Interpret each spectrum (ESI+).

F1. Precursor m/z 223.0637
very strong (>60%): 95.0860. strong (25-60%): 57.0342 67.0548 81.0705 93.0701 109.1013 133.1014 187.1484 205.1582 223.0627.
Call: Small ions: 95.0860 C7H11+, 93.0701 C7H9+, 81.0705 C6H9+, 67.0548 C5H7+, 57.0342 C3H5O+. Formula: undetermined. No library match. Retention 192 s.

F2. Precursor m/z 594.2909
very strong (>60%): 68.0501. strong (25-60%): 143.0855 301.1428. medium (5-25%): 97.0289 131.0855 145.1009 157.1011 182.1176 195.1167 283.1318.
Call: Ranked ion formulas (unconfirmed): C30H44NO11+ (score 0.79, explains 95%). Assuming C30H44NO11+: main product ions: 301.1428 C18H21O4+, 195.1167 C15H15+, 182.1176 C10H16NO2+, 157.1011 C12H13+, 145.1009 C11H13+, 143.0855 C11H11+, 131.0855 C10H11+, 97.0289 C5H5O2+. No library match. Retention 194 s.

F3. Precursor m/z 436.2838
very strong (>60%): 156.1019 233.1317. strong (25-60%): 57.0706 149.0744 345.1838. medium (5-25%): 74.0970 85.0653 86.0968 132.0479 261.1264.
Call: Small ions: 156.1019 C8H14NO2+, 86.0968 C5H12N+, 85.0653 C5H9O+, 74.0970 C4H12N+, 57.0706 C4H9+. Formula: undetermined. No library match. Retention 197 s.

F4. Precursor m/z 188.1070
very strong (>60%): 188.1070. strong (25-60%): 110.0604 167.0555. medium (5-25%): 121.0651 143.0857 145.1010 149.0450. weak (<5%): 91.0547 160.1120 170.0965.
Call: Ion C12H14NO+, likely [M+H]+ of C12H13NO; structure open. This scan alone may not settle the call. Retention 198 s.
Fragment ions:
- 91.0547 = C7H7+
- 110.0604 = C6H8NO+
- 121.0651 = C8H9O+
- 143.0857 = C11H11+
- 145.1010 = C11H13+
- 160.1120 = C11H14N+
- 170.0965 = C12H12N+
- 188.1070 = C12H14NO+ precursor

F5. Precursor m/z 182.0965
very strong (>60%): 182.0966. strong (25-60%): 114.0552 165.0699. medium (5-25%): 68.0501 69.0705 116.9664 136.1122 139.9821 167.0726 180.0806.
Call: Ion C13H12N+, likely [M+H]+ of C13H11N; structure open. Retention 200 s.

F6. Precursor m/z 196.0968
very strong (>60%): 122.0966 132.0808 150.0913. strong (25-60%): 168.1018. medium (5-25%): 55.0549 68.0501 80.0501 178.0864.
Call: Tentatively 2-(2-formylpyrrol-1-yl)-3-methylbutanoic acid, CC(C)C(C(=O)O)n1cccc1C=O (C10H13NO3, [M+H]+). Retention 200 s.
Structure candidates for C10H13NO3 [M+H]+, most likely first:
- 2-(2-formylpyrrol-1-yl)-3-methylbutanoic acid, CC(C)C(C(=O)O)n1cccc1C=O: 0.56
- 5-formyl-4-(2-methylpropyl)-1H-pyrrole-3-carboxylic acid, CC(C)Cc1c(C(=O)O)c[nH]c1C=O: 0.04
- 3-tert-butyl-4-formyl-1H-pyrrole-2-carboxylic acid, CC(C)(C)c1c(C=O)c[nH]c1C(=O)O: 0.03
- something else: 0.37
Fragment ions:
- 55.0549 = C4H7+
- 68.0501 = C4H6N+
- 80.0501 = C5H6N+
- 122.0966 = C8H12N+
- 132.0808 = C9H10N+
- 150.0913 = C9H12NO+
- 168.1018 = C9H14NO2+
- 178.0864 = C10H12NO2+

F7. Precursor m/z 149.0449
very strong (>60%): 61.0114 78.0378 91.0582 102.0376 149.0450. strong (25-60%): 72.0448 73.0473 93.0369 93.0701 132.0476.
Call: Small ions: 72.0448 C3H6NO+. Formula: undetermined. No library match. Retention 201 s.

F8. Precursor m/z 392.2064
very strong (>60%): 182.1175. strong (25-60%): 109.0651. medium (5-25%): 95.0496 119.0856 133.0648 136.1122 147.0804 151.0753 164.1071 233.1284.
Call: Tentative composition C21H30NO6+. Retention 202 s.
Fragment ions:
- 95.0496 = C6H7O+
- 109.0651 = C7H9O+
- 119.0856 = C9H11+
- 133.0648 = C9H9O+
- 136.1122 = C9H14N+
- 147.0804 = C10H11O+
- 151.0753 = C9H11O2+
- 164.1071 = C10H14NO+
- 182.1175 = C10H16NO2+

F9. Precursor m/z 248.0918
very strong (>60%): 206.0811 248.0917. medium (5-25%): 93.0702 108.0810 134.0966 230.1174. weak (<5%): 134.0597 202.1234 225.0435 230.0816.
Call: Ion C13H14NO4+, likely [M+H]+ of C13H13NO4; structure open. This scan alone may not settle the call. Retention 204 s.
Fragment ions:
- 93.0702 = C7H9+
- 108.0810 = C7H10N+
- 134.0966 = C9H12N+
- 206.0811 = C11H12NO3+
- 230.0816 = C13H12NO3+
- 248.0917 = C13H14NO4+ precursor

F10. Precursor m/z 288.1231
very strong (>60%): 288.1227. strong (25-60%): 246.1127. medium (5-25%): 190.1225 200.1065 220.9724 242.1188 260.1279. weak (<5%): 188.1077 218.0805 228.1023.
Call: Ion C16H18NO4+, likely [M+H]+ of C16H17NO4; structure open. Retention 204 s.
Fragment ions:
- 188.1077 = C12H14NO+
- 190.1225 = C12H16NO+
- 200.1065 = C13H14NO+
- 228.1023 = C14H14NO2+
- 242.1188 = C15H16NO2+
- 246.1127 = C14H16NO3+
- 260.1279 = C15H18NO3+
- 288.1227 = C16H18NO4+ precursor

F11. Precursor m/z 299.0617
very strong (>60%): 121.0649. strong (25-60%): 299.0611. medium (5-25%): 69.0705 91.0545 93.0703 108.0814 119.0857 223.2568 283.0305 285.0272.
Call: Ranked ion formulas (unconfirmed): C13H16ClN2O2S+ (score 0.78, explains 76%); C10H11N4O7+ (score 0.15, explains 63%). Top candidate: [M+H]+ of C13H15ClN2O2S. Assuming C13H16ClN2O2S+: peaks explained: 283.0305 C12H12ClN2O2S+, 121.0649 C8H9O+, 119.0857 C9H11+, 108.0814 C7H10N+, 93.0703 C7H9+, 91.0545 C7H7+, 69.0705 C5H9+. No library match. Retention 204 s.

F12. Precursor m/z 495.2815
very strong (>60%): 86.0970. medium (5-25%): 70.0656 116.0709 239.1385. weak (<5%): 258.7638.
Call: Tentative composition C24H39N4O7+. Retention 205 s.
Fragment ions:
- 70.0656 = C4H8N+
- 86.0970 = C5H12N+
- 116.0709 = C5H10NO2+
- 239.1385 = C12H19N2O3+

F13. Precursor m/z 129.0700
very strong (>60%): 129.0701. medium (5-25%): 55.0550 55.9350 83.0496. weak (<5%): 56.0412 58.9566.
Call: Composition C10H9+; not identified further. May be an in-source fragment. Retention 205 s.

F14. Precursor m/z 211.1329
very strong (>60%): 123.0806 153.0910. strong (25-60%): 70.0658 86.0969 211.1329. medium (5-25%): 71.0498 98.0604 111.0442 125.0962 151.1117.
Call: Mass differences fit C2H4O2 to 151.1117. Small ions: 151.1117 C10H15O+, 125.0962 C8H13O+, 123.0806 C8H11O+, 111.0442 C6H7O2+, 86.0969 C5H12N+, 71.0498 C4H7O+. Often a marker: 86.0969 (leucine or isoleucine immonium); isomers are possible. Formula: undetermined. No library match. Retention 206 s.

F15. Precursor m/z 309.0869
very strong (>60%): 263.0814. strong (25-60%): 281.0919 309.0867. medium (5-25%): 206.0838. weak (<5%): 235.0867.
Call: Likely Flazin, O=C(O)c1cc2c([nH]c3ccccc32)c(-c2ccc(CO)o2)n1 (C17H12N2O4, [M+H]+). Retention 206 s.
Structure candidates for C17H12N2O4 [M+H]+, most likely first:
- Flazin, O=C(O)c1cc2c([nH]c3ccccc32)c(-c2ccc(CO)o2)n1: 0.76
- something else: 0.24
Fragment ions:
- 263.0814 = C16H11N2O2+
- 281.0919 = C16H13N2O3+
- 309.0867 = C17H13N2O4+ precursor

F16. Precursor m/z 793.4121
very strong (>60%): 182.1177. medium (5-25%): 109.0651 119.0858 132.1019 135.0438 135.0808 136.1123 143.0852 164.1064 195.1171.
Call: Small ions: 143.0852 C11H11+, 136.1123 C9H14N+, 135.0808 C9H11O+, 132.1019 C6H14NO2+, 119.0858 C9H11+, 109.0651 C7H9O+. Formula: undetermined. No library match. Retention 207 s.

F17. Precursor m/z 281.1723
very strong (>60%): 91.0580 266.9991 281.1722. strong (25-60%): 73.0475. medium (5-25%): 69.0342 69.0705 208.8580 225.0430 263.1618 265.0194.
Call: Likely siloxane background ion. Retention 209 s.

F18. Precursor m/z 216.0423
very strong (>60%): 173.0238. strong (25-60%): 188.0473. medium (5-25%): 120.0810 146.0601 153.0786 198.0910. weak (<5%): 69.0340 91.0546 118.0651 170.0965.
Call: Tentatively N-(4-chloro-2,5-dimethoxyphenyl)formamide, COc1cc(NC=O)c(OC)cc1Cl or a related isomer (C9H10ClNO3, [M+H]+). Class: Benzene and substituted derivatives. Retention 211 s.
Structure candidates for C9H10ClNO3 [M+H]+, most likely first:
- N-(4-chloro-2,5-dimethoxyphenyl)formamide, COc1cc(NC=O)c(OC)cc1Cl: 0.34
- something else: 0.66
Fragment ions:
- 69.0340 = C4H5O+
- 91.0546 = C7H7+
- 118.0651 = C8H8N+
- 120.0810 = C8H10N+
- 146.0601 = C9H8NO+
- 173.0238 = C7H8ClNO2+•
- 188.0473 = C8H11ClNO2+

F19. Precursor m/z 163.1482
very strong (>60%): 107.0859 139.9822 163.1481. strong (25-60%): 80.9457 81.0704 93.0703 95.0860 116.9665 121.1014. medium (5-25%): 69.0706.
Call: Composition C12H19+; not identified further. Retention 218 s.
Fragment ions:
- 69.0706 = C5H9+
- 81.0704 = C6H9+
- 93.0703 = C7H9+
- 95.0860 = C7H11+
- 107.0859 = C8H11+
- 121.1014 = C9H13+
- 163.1481 = C12H19+ precursor

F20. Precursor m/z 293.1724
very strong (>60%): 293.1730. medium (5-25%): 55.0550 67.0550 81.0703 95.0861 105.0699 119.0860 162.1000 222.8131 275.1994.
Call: Tentative composition C15H26NaO4+. The call may need more than this one scan. Retention 219 s.
Fragment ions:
- 55.0550 = C4H7+
- 67.0550 = C5H7+
- 81.0703 = C6H9+
- 95.0861 = C7H11+
- 105.0699 = C8H9+
- 119.0860 = C9H11+
- 293.1730 = C15H26NaO4+ precursor

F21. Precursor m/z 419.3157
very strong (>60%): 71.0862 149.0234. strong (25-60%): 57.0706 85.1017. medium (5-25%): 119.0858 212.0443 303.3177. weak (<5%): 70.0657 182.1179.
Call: Ion C26H43O4+, likely [M+H]+ of C26H42O4; structure open. Class: Benzene and substituted derivatives. Retention 220 s.
Structure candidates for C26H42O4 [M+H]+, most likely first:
- Diisononyl phthalate, CC(C)CCCCCCOC(=O)c1ccccc1C(=O)OCCCCCCC(C)C: 0.30
- Bis(3,5,5-trimethylhexyl) phthalate, CC(CCOC(=O)c1ccccc1C(=O)OCCC(C)CC(C)(C)C)CC(C)(C)C: 0.05
- bis(2,4-dimethylheptyl) benzene-1,2-dicarboxylate, CCCC(C)CC(C)COC(=O)c1ccccc1C(=O)OCC(C)CC(C)CCC: 0.03
- something else: 0.62
Fragment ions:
- 57.0706 = C4H9+
- 71.0862 = C5H11+
- 85.1017 = C6H13+
- 119.0858 = C9H11+
- 149.0234 = C8H5O3+

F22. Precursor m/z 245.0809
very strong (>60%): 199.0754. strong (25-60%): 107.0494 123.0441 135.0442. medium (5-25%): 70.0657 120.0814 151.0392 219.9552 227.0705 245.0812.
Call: Mass differences fit H2O to 227.0705, CH2O2 to 199.0754. Small ions: 123.0441 C7H7O2+, 107.0494 C7H7O+, 70.0657 C4H8N+. Often a marker: 70.0657 (proline immonium); isomers are possible. Formula: undetermined. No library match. Retention 221 s.

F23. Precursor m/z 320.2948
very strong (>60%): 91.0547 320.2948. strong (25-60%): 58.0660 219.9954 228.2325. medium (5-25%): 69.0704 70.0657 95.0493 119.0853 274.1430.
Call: Composition C21H38NO+; not identified further. Retention 221 s.
Structure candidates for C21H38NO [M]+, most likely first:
- benzyl-(2-hydroxydodecyl)-dimethylazanium, CCCCCCCCCCC(O)C[N+](C)(C)Cc1ccccc1: 0.30
- benzyl-(5-hydroxydodecyl)-dimethylazanium, CCCCCCCC(O)CCCC[N+](C)(C)Cc1ccccc1: 0.04
- benzyl-(7-hydroxydodecyl)-dimethylazanium, CCCCCC(O)CCCCCC[N+](C)(C)Cc1ccccc1: 0.04
- something else: 0.62
Fragment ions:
- 58.0660 = C3H8N+
- 69.0704 = C5H9+
- 70.0657 = C4H8N+
- 91.0547 = C7H7+
- 95.0493 = C6H7O+
- 119.0853 = C9H11+
- 228.2325 = C14H30NO+
- 320.2948 = C21H38NO+ precursor

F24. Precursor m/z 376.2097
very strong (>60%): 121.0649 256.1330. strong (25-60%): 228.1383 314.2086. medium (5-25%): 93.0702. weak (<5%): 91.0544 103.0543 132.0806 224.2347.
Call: Tentative composition C19H31NNaO5+. Another ion of the same compound would help confirm this. Retention 222 s.
Fragment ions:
- 91.0544 = C7H7+
- 93.0702 = C7H9+
- 121.0649 = C8H9O+
- 132.0806 = C9H10N+
- 256.1330 = C16H18NO2+
- 314.2086 = C18H29NNaO2+

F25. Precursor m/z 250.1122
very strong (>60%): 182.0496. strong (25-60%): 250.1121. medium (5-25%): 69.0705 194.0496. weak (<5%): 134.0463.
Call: Tentatively N-(3-methylbut-2-enyl)-2-methylsulfanyl-7H-purin-6-amine, CSc1nc(NCC=C(C)C)c2[nH]cnc2n1 (C11H15N5S, [M+H]+). Retention 222 s.
Structure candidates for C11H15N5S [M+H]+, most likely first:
- N-(3-methylbut-2-enyl)-2-methylsulfanyl-7H-purin-6-amine, CSc1nc(NCC=C(C)C)c2[nH]cnc2n1: 0.62
- something else: 0.38
Fragment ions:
- 69.0705 = C5H9+
- 134.0463 = C5H4N5+
- 182.0496 = C6H8N5S+
- 194.0496 = C7H8N5S+
- 250.1121 = C11H16N5S+ precursor

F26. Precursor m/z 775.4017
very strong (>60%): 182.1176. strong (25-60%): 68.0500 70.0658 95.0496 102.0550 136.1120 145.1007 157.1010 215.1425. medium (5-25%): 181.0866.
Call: Small ions: 157.1010 C12H13+, 136.1120 C9H14N+, 102.0550 C4H8NO2+, 95.0496 C6H7O+, 70.0658 C4H8N+, 68.0500 C4H6N+. Often a marker: 70.0658 (proline immonium); isomers are possible. Formula: undetermined. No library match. Retention 223 s.

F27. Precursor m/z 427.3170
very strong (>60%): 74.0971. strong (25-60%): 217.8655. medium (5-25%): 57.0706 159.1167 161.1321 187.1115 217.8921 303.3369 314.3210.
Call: Small ions: 159.1167 C12H15+, 74.0971 C4H12N+, 57.0706 C4H9+. Formula: undetermined. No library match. Retention 223 s.

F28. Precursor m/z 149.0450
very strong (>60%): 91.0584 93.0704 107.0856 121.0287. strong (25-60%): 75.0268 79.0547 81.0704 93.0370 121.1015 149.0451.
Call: Tentative composition C5H9O5+. This scan alone may not settle the call. Some main peaks are unassigned, so the spectrum may be mixed. Retention 224 s.

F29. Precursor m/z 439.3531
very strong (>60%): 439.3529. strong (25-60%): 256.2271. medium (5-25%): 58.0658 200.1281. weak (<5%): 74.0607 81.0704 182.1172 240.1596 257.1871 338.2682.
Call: Tentatively CC1(C)CC2(CC(C)(C)N1)OC1(CCCCCCCCCCC1)N(CC(O)CO)C2=O (C25H46N2O4, [M+H]+). Class: Azaspirodecane derivatives. Retention 226 s.
Structure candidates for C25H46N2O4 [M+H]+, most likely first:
- CC1(C)CC2(CC(C)(C)N1)OC1(CCCCCCCCCCC1)N(CC(O)CO)C2=O: 0.62
- something else: 0.38
Fragment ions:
- 58.0658 = C3H8N+
- 74.0607 = C3H8NO+
- 81.0704 = C6H9+
- 182.1172 = C10H16NO2+
- 200.1281 = C10H18NO3+
- 240.1596 = C13H22NO3+
- 256.2271 = C15H30NO2+
- 257.1871 = C13H25N2O3+
- 439.3529 = C25H47N2O4+ precursor

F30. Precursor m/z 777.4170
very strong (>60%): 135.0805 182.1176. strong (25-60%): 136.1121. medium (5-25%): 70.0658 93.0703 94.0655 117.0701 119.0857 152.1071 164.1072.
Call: Small ions: 164.1072 C10H14NO+, 152.1071 C9H14NO+, 136.1121 C9H14N+, 135.0805 C9H11O+, 119.0857 C9H11+, 117.0701 C9H9+, 94.0655 C6H8N+, 93.0703 C7H9+, 70.0658 C4H8N+. Often a marker: 70.0658 (proline immonium); isomers are possible. Formula: undetermined. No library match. Retention 229 s.

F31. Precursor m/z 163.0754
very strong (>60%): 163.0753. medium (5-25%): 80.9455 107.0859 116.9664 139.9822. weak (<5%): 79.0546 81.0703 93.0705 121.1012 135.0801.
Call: Composition C10H11O2+; not identified further. Another ion of the same compound would help confirm this. Retention 229 s.

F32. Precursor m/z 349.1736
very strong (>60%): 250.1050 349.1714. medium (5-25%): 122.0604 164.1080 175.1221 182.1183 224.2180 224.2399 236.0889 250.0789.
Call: Small ions: 122.0604 C7H8NO+. Formula: undetermined. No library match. Retention 230 s.

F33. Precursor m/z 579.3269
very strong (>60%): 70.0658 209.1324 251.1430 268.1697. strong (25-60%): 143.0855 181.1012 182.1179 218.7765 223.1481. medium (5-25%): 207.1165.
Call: Small ions: 143.0855 C11H11+, 70.0658 C4H8N+. Often a marker: 70.0658 (proline immonium); isomers are possible. Ranked ion formulas (unconfirmed): C30H47N2O9+ (score 0.32, explains 92%). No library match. Retention 232 s.

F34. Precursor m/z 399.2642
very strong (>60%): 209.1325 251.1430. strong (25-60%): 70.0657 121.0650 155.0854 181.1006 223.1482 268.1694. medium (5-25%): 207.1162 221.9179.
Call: Ranked ion formulas (unconfirmed): C24H35N2O3+ (score 0.55, explains 86%). Top candidate: [M+H]+ of C24H34N2O3. Assuming C24H35N2O3+: assigned ions: 268.1694 C18H22NO+, 251.1430 C18H19O+, 223.1482 C17H19+, 209.1325 C16H17+, 207.1162 C16H15+, 181.1006 C14H13+, 155.0854 C12H11+, 121.0650 C8H9O+, 70.0657 C4H8N+. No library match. Retention 233 s.

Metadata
The study covers: Botrytis cinerea, Bacillus subtilis
Mass spectrometer: Q Exactive HF
Method: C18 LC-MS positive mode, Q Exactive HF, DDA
Data set: Botrytis-Bacillus - Interaction
Repository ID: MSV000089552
